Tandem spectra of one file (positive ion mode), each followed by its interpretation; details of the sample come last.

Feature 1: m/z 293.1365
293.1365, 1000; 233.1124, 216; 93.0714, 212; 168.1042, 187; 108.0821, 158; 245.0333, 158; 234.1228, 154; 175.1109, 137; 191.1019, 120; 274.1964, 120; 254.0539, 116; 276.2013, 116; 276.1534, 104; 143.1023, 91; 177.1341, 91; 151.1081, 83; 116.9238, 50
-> Ion formula probably C14H22NaO5+. A better scan would help confirm this. Some main peaks are unassigned, so the spectrum may be mixed. Retention 2.9 min.

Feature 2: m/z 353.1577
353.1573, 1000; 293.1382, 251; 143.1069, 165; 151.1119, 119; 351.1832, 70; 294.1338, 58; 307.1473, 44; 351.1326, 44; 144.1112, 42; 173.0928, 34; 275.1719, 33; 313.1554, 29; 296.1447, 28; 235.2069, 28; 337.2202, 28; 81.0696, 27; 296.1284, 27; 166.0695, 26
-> Ion formula probably C16H26NaO7+. Retention 2.9 min.
Peak assignments: 81.0696: C6H9+; 143.1069: C8H15O2+; 151.1119: C10H15O+; 173.0928: C10H14NaO+ (C6H12O6 lost); 293.1382: C16H21O5+ (H5NaO2 lost); 353.1573: C16H26NaO7+ precursor
Ranked candidates for C16H26O7 [M+Na]+: 0.04 CC(=O)OCC(C)C1OC(OC(C)=O)C(OC(C)=O)C(C)C1C; 0.04 CCC1OC(COC(C)=O)C(OC(C)=O)C(CC)C1OC(C)=O; 0.03 CC(=O)OCC1OC(C)C(OC(C)=O)C(OC(C)=O)C(C)C1C; 0.89 not listed

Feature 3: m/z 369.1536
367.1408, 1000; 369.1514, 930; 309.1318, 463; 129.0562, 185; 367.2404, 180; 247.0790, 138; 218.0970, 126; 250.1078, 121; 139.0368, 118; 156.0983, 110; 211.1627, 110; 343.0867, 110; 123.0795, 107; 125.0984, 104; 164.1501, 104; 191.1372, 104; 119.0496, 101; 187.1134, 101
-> Ion formula probably C16H26NaO8+. A better scan would help confirm this. Retention 2.9 min.

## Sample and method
Organism: Homo sapiens
Instrument: maXis
Run details: extract: 90% ethanol-water; material: feces (swab extract)
Data set: AMG Veg 500 09222016
Accession: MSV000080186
